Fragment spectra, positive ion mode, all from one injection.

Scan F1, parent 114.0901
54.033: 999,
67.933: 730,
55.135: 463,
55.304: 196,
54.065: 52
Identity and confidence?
C6H12NO+; most likely C6H11NO as [M+H]+. No structure assigned. Some main peaks are unassigned, so the spectrum may be mixed. tR 374 s.

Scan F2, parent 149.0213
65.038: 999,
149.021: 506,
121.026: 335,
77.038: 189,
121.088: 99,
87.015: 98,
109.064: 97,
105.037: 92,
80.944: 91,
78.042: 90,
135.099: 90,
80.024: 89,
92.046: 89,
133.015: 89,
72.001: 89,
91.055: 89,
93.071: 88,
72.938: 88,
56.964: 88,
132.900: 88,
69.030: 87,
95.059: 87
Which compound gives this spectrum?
Ion formula probably C8H5O3+. tR 401 s.
Assigned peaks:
- m/z 65.038 C5H5+ (loss of C3O3)
- m/z 77.038 C6H5+ (loss of C2O3)
- m/z 149.021 C8H5O3+ precursor

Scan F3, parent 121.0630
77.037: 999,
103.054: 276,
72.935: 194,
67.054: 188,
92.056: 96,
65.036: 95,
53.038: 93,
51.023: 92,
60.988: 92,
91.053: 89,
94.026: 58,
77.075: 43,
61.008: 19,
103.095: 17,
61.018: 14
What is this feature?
Ion formula probably C8H9O+. A better scan would help confirm this. tR 413 s.
Assigned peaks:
- m/z 51.023 C4H3+ (loss of C4H6O)
- m/z 53.038 C4H5+ (loss of C4H4O)
- m/z 67.054 C5H7+ (loss of C3H2O)
- m/z 77.037 C6H5+ (loss of C2H4O)
- m/z 91.053 C7H7+ (loss of CH2O)
- m/z 103.054 C8H7+ (loss of H2O)

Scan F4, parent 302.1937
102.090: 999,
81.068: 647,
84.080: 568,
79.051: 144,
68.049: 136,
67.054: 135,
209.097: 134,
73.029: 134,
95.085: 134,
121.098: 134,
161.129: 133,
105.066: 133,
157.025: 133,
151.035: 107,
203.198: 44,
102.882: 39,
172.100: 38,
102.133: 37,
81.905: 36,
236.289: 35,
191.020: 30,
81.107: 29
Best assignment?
C15H28NO5+; most likely C15H27NO5 as [M+H]+. No structure assigned. tR 318 s.
Assigned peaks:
- m/z 67.054 C5H7+
- m/z 68.049 C4H6N+
- m/z 81.068 C6H9+
- m/z 84.080 C5H10N+
- m/z 95.085 C7H11+
- m/z 102.090 C5H12NO+
- m/z 203.198 C12H27O2+ (loss of C3HNO3)

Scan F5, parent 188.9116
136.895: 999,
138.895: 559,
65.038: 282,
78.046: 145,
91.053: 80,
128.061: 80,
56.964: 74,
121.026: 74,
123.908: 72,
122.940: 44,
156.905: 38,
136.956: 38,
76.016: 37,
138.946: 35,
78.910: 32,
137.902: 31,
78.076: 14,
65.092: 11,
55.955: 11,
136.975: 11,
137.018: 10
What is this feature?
Reads as inorganic or metal-containing ion. tR 334 s.

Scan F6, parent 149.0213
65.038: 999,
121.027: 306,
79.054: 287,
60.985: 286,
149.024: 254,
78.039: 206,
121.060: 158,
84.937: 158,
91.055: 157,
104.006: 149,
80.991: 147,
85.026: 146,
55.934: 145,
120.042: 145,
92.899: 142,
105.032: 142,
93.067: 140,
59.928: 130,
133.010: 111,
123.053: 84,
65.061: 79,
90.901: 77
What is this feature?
Ion formula probably C8H5O3+. Some main peaks are unassigned, so the spectrum may be mixed. tR 377 s.

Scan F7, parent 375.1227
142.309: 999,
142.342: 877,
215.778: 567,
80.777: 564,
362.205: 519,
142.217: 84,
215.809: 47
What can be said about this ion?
Ion formula probably C14H24NaO10+. A better scan would help confirm this. Some main peaks are unassigned, so the spectrum may be mixed. tR 301 s.

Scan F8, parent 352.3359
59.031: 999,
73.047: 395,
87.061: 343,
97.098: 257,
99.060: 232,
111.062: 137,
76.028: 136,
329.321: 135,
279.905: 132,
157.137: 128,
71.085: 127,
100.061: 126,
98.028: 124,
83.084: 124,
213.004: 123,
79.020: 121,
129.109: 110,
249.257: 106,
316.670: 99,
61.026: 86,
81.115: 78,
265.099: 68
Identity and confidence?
By mass alone: 83.084 C6H11+, 71.085 C5H11+. tR 318 s.

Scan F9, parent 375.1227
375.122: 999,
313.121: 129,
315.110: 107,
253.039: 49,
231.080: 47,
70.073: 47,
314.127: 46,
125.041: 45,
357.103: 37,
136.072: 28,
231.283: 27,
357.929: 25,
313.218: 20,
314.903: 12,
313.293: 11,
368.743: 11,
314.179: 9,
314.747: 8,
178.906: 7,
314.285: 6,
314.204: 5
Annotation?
Composition C14H24NaO10+; not identified further. A better scan would help confirm this. tR 301 s.

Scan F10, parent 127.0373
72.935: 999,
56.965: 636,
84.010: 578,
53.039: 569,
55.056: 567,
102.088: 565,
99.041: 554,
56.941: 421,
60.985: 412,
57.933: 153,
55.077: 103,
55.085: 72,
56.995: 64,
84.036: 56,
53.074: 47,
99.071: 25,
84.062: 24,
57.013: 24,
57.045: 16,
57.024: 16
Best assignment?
Ion formula probably C6H7O3+. A better scan would help confirm this. Some main peaks are unassigned, so the spectrum may be mixed. tR 309 s.

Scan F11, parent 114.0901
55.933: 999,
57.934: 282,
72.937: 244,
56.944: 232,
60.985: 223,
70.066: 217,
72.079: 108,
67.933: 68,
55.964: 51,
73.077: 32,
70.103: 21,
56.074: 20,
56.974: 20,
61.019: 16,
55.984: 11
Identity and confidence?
Reads as inorganic or metal-containing ion. tR 293 s.

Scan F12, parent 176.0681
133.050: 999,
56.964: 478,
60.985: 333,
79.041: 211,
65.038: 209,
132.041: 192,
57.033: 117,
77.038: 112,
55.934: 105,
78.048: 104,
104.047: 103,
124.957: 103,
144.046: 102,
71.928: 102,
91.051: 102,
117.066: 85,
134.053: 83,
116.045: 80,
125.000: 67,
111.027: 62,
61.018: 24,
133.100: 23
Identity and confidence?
Ion formula probably C10H10NO2+. A better scan would help confirm this. Some main peaks are unassigned, so the spectrum may be mixed. tR 389 s.

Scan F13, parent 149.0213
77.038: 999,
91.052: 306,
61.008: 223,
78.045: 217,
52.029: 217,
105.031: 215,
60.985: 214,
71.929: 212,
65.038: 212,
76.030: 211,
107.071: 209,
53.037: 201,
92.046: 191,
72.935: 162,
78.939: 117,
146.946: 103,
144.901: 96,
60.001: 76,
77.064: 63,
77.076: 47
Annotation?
Composition C8H5O3+; not identified further. A better scan would help confirm this. Some main peaks are unassigned, so the spectrum may be mixed. tR 342 s.

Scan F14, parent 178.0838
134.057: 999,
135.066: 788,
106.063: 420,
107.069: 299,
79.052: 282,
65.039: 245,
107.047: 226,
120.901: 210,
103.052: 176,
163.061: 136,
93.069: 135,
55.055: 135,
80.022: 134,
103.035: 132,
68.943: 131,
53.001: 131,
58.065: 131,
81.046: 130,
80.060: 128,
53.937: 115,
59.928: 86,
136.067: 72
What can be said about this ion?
Ion formula probably C10H12NO2+. A better scan would help confirm this. Some main peaks are unassigned, so the spectrum may be mixed. tR 259 s.

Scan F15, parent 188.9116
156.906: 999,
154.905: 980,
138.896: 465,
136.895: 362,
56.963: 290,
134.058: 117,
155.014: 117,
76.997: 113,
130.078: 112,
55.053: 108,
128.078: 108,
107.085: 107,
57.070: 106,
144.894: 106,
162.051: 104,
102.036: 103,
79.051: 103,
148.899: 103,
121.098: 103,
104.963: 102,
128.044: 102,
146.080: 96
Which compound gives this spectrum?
Reads as inorganic or metal-containing ion. tR 272 s.

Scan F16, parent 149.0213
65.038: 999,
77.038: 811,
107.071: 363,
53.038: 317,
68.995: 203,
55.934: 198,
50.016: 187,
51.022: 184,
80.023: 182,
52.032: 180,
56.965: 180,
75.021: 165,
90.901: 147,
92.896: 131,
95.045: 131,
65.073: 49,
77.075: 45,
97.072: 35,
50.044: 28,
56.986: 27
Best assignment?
Ion formula probably C8H5O3+. A better scan would help confirm this. tR 281 s.

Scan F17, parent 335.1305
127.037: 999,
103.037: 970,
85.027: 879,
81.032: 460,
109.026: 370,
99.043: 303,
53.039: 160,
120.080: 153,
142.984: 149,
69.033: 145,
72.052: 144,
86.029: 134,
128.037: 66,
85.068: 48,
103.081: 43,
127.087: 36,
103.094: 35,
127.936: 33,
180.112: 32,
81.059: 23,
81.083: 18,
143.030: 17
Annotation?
By mass alone: 120.080 C8H10N+, 103.037 C4H7O3+, 85.027 C4H5O2+, 53.039 C4H5+. tR 299 s.

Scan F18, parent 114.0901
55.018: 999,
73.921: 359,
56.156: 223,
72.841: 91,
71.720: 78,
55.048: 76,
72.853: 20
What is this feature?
Composition C6H12NO+; not identified further. tR 365 s.
Assigned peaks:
- m/z 55.018 C3H3O+ (loss of C3H9N)

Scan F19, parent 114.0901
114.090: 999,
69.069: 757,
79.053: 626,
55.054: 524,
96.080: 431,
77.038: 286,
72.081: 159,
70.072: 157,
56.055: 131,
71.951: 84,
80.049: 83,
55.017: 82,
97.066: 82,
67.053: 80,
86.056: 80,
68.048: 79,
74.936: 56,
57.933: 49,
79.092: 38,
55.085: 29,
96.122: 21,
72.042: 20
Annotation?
[M+H]+ of C6H11NO; best candidate, uncertain: Caprolactam, OC1=NCCCCC1. tR 353 s.
Assigned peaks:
- m/z 55.017 C3H3O+ (loss of C3H9N)
- m/z 55.054 C4H7+ (loss of C2H5NO)
- m/z 67.053 C5H7+ (loss of CH5NO)
- m/z 68.048 C4H6N+ (loss of C2H6O)
- m/z 69.069 C5H9+ (loss of CH3NO)
- m/z 79.053 C6H7+ (loss of H2O + NH3)
- m/z 80.049 C5H6N+ (loss of CH6O)
- m/z 96.080 C6H10N+ (loss of H2O)
- m/z 114.090 C6H12NO+ precursor
Candidates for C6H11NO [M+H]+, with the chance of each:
- Caprolactam, OC1=NCCCCC1 (69%)
- Cyclohexanone oxime, ON=C1CCCCC1 (7%)
- not listed (24%)

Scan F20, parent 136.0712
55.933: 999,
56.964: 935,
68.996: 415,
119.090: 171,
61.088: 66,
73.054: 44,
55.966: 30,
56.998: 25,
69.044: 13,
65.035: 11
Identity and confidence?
Ion formula probably C6H11NNaO+. This ion alone may not settle the call. Some main peaks are unassigned, so the spectrum may be mixed. tR 372 s.

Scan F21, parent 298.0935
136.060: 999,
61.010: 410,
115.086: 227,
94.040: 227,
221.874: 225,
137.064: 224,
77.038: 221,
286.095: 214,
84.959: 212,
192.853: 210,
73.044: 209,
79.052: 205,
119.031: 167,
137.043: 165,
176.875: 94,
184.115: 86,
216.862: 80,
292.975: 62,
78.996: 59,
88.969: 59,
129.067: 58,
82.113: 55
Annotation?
[M+H]+ of C11H15N5O3S; best candidate, uncertain: 5'-methylthioadenosine, CSCC1OC(n2cnc3c(N)ncnc32)C(O)C1O. tR 384 s.
Assigned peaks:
- m/z 61.010 C2H5S+
- m/z 77.038 C6H5+
- m/z 88.969 C2HO2S+
- m/z 94.040 C4H4N3+
- m/z 115.086 C5H11N2O+
- m/z 136.060 C5H6N5+
Candidates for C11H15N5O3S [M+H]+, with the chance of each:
- 5'-methylthioadenosine, CSCC1OC(n2cnc3c(N)ncnc32)C(O)C1O (56%)
- CSC1C(O)C(CO)OC1n1cnc2c(N)ncnc21 (4%)
- not listed (40%)

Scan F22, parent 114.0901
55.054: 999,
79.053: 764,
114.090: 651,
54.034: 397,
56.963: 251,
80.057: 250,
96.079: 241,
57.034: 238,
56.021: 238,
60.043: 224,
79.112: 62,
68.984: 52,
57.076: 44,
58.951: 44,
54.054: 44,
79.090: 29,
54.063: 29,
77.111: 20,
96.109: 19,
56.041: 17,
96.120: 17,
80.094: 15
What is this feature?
C6H12NO+; most likely C6H11NO as [M+H]+. No structure assigned. A better scan would help confirm this. tR 380 s.
Assigned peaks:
- m/z 54.034 C3H4N+ (loss of C3H8O)
- m/z 55.054 C4H7+ (loss of C2H5NO)
- m/z 60.043 C2H6NO+ (loss of C4H6)
- m/z 79.053 C6H7+ (loss of H2O + NH3)
- m/z 114.090 C6H12NO+ precursor
Candidates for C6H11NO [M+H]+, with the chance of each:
- Caprolactam, OC1=NCCCCC1 (15%)
- not listed (85%)

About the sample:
Sample origin: Brachypodium distachyon
Mass spectrometer: 6520 Quadrupole Time-of-Flight LC/MS
Study design: Brachypodium distachyon was grown semihydroponically with or without Pseudomonas fluorescens SBW25 and with or without iron in the watering solution. The growth solution (exometabolome) was analysed to see how iron deprivation and the bacterium change exuded metabolites such as phytosiderophores.
Material: plant growth solution
Strain: Bd21 and SBW25
Dataset: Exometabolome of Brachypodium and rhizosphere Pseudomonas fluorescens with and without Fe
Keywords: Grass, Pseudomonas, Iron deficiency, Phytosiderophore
